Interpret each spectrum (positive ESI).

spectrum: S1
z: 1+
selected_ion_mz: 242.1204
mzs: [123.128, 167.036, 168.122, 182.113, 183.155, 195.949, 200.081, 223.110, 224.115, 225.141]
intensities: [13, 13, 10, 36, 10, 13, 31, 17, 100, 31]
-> Tentative composition C12H20NO2S+. This scan alone may not settle the call. Much of the strong signal is not assigned to this ion. Retention 181 s.

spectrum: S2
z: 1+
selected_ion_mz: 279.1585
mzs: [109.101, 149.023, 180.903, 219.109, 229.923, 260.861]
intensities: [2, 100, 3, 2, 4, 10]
label: [null, "C8H5O3+ (loss of C8H18O)", null, null, null, null]
-> Likely formula C16H22O4 ([M+H]+, ion C16H23O4+). Likely class: Benzene and substituted derivatives. Retention 182 s.
Possible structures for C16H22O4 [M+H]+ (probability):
  Dibutyl phthalate, CCCCOC(=O)c1ccccc1C(=O)OCCCC 0.30
  MEHP, CCCCC(CC)COC(=O)c1ccccc1C(=O)O 0.11
  Diisobutyl phthalate, CC(C)COC(=O)c1ccccc1C(=O)OCC(C)C 0.10
  Octyl hydrogen phthalate, CCCCCCCCOC(=O)c1ccccc1C(=O)O 0.06
  other 0.43

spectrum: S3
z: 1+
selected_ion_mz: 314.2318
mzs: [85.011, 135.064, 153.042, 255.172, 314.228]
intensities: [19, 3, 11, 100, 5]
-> Tentative composition C17H32NO4+. This scan alone may not settle the call. Much of the strong signal is not assigned to this ion. Retention 185 s.

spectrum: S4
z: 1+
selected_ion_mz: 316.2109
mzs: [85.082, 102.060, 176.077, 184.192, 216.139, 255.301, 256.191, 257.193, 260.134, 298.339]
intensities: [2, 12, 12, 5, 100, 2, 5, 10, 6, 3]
label: [null, null, null, null, "C14H18NO+ (loss of C2H12O4)", null, "C14H26NO3+ (loss of C2H4O2)", null, null, null]
-> Tentative composition C16H30NO5+. Retention 188 s.

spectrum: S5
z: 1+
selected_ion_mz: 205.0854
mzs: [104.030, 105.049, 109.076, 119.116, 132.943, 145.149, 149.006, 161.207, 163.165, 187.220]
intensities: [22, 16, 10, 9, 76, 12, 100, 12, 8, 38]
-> Tentative composition C12H13O3+. This scan alone may not settle the call. Much of the strong signal is not assigned to this ion. Retention 191 s.

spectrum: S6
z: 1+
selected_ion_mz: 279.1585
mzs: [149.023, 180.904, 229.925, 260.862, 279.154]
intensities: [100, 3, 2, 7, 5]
label: ["C8H5O3+ (loss of C8H18O)", null, null, null, null]
-> Likely formula C16H22O4 ([M+H]+, ion C16H23O4+). Likely class: Benzene and substituted derivatives. Retention 193 s.
Possible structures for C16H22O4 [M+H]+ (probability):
  Dibutyl phthalate, CCCCOC(=O)c1ccccc1C(=O)OCCCC 0.30
  MEHP, CCCCC(CC)COC(=O)c1ccccc1C(=O)O 0.11
  Diisobutyl phthalate, CC(C)COC(=O)c1ccccc1C(=O)OCC(C)C 0.10
  Octyl hydrogen phthalate, CCCCCCCCOC(=O)c1ccccc1C(=O)O 0.06
  other 0.43

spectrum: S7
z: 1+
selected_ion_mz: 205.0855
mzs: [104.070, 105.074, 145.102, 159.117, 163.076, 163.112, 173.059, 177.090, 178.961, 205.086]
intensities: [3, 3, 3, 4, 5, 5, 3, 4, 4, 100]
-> Tentative composition C12H13O3+. This scan alone may not settle the call. Retention 199 s.

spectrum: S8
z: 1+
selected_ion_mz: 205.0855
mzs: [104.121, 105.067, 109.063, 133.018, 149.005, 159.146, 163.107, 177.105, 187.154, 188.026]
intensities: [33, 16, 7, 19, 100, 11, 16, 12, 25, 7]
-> Tentative composition C12H13O3+. This scan alone may not settle the call. Much of the strong signal is not assigned to this ion. Retention 201 s.

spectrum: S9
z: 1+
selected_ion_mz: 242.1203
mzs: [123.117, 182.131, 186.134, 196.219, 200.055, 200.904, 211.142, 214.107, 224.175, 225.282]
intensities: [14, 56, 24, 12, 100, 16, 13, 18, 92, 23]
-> Tentative composition C12H20NO2S+. This scan alone may not settle the call. Much of the strong signal is not assigned to this ion. Retention 202 s.

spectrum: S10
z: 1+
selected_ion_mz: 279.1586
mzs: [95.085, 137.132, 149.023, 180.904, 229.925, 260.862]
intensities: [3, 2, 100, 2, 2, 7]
label: [null, null, "C8H5O3+ (loss of C8H18O)", null, null, null]
-> Likely formula C16H22O4 ([M+H]+, ion C16H23O4+). Likely class: Benzene and substituted derivatives. Retention 204 s.
Possible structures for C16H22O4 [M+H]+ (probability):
  Dibutyl phthalate, CCCCOC(=O)c1ccccc1C(=O)OCCCC 0.30
  MEHP, CCCCC(CC)COC(=O)c1ccccc1C(=O)O 0.11
  Diisobutyl phthalate, CC(C)COC(=O)c1ccccc1C(=O)OCC(C)C 0.10
  Octyl hydrogen phthalate, CCCCCCCCOC(=O)c1ccccc1C(=O)O 0.06
  other 0.43

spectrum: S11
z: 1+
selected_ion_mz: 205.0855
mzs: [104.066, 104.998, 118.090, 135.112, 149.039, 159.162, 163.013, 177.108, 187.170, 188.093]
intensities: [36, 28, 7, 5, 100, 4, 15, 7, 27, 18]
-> Tentative composition C12H13O3+. Retention 213 s.

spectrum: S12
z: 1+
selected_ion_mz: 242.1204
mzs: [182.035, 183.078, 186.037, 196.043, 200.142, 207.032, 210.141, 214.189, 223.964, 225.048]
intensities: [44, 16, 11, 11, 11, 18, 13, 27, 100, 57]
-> Tentative composition C12H20NO2S+. This scan alone may not settle the call. Much of the strong signal is not assigned to this ion. Retention 214 s.

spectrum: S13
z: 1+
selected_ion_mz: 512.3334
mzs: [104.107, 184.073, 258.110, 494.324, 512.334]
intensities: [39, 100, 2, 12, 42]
label: ["C5H14NO+", "C5H15NO4P+", null, "C24H49NO7P+ (loss of H2O)", "C24H51NO8P+ precursor"]
-> A weak lead: LPC 16:0;O, C24H50NO8P, [M+H]+. Retention 215 s.

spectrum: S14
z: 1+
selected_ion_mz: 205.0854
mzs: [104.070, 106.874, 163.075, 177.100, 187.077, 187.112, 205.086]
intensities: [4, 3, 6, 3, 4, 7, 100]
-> Composition C12H13O3+; not identified further. This scan alone may not settle the call. Retention 219 s.

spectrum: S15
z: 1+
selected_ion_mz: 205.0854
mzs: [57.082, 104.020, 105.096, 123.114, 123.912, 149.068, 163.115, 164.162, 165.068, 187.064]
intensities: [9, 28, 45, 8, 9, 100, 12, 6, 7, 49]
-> Tentative composition C12H13O3+. This scan alone may not settle the call. Much of the strong signal is not assigned to this ion. Retention 221 s.

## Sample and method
Source: Homo sapiens
Instrument: LTQ Velos ETD
Method: LC-MS/MS lipidomics positive mode
Clinical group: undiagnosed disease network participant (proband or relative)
Material: blood plasma
Title: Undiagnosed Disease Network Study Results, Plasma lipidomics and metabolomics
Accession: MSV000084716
